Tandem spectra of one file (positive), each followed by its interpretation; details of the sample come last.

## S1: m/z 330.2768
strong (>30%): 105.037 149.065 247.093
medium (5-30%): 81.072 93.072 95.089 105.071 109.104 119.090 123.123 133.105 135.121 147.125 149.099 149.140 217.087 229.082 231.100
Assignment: Unassigned. Eluted at 5.8 min.

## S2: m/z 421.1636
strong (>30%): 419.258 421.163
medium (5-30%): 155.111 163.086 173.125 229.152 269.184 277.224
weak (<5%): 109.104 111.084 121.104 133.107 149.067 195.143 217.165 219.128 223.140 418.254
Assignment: Best ion formula, uncertain: C23H26NaO6+. This ion alone may not settle the call. Eluted at 4.5 min.

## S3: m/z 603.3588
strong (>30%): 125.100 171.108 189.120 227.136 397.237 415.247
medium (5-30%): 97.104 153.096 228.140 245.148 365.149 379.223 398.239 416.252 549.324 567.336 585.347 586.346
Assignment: Mass differences fit H2O to 585.347, 2 H2O to 567.336. Eluted at 5.8 min.

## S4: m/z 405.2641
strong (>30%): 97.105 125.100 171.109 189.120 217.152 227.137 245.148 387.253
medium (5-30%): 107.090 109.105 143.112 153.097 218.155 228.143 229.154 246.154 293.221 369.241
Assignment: Ion formula C24H37O5+; adduct and structure open. A better scan would help confirm this. Some main peaks are unassigned, so the spectrum may be mixed. Eluted at 4.7 min.

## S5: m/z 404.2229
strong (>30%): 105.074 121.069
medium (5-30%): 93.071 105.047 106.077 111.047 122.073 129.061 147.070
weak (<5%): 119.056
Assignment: Ranked ion formulas (unconfirmed): C18H34N3O5S+ (82% of fragment height). By mass alone: 93.071 C7H9+. Eluted at 5.3 min.

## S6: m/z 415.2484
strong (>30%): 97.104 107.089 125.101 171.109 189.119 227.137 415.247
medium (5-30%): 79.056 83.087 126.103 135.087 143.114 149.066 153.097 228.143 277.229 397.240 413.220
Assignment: Best ion formula, uncertain: C23H36NaO5+. This ion alone may not settle the call. Some main peaks are unassigned, so the spectrum may be mixed. Eluted at 4.9 min.

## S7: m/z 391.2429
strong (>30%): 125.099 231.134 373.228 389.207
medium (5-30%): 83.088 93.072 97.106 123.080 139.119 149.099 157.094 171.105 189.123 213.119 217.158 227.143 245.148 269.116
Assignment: Best ion formula, uncertain: C21H36NaO5+. This ion alone may not settle the call. Eluted at 4.5 min.

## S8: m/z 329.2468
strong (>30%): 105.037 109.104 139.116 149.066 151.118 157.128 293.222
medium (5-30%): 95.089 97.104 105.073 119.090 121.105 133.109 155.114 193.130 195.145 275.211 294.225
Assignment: Not annotated. Eluted at 4.9 min.

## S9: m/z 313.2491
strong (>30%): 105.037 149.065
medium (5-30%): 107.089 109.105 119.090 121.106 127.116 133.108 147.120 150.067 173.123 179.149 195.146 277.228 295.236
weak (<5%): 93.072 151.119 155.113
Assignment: Best ion formula, uncertain: C17H33N2O3+. This ion alone may not settle the call. Some main peaks are unassigned, so the spectrum may be mixed. Eluted at 5.9 min.

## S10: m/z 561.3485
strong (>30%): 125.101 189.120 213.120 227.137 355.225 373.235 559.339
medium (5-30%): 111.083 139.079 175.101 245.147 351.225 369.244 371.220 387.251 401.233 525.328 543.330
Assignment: Mass differences fit 2 H2O to 525.328. Eluted at 5.5 min.

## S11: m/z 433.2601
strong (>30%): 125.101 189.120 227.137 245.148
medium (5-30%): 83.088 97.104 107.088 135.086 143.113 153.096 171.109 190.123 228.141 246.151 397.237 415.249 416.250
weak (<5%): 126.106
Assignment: Mass differences fit H2O to 415.249, 2 H2O to 397.237. By mass alone: 83.088 C6H11+. Eluted at 4.9 min.

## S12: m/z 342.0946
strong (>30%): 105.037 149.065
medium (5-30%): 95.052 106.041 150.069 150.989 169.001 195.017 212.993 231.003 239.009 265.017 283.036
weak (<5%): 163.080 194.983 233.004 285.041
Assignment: Ranked ion formulas (unconfirmed): C14H20N3O3S2+ (92% of fragment height). Eluted at 6.0 min.

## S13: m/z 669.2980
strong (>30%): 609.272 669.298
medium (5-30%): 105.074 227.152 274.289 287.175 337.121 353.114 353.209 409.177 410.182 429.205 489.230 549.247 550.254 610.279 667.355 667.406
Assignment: Mass differences fit C2H4O2 to 609.272, C6H12O6 to 489.230. Eluted at 5.3 min.

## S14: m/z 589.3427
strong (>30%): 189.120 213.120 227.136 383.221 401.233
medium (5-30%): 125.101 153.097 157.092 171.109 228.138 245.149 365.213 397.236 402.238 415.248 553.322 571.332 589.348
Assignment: Mass differences fit H2O to 571.332, 2 H2O to 553.322. Eluted at 5.6 min.

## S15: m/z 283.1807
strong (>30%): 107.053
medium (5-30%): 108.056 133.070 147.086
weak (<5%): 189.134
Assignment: Ranked ion formulas (unconfirmed): C10H27N4O3S+ (100% of fragment height). Eluted at 4.8 min.

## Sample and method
Organism or sample type: Homo sapiens
Mass spectrometer: maXis
Preparation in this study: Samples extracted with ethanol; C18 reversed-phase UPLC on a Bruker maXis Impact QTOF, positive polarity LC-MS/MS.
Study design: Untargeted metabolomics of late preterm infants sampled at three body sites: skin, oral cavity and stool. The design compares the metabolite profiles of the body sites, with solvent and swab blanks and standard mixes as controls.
Material: skin swab
Method: C18 RP-UPLC maXis Impact positive mode
Clinical group: healthy late preterm infant
MassIVE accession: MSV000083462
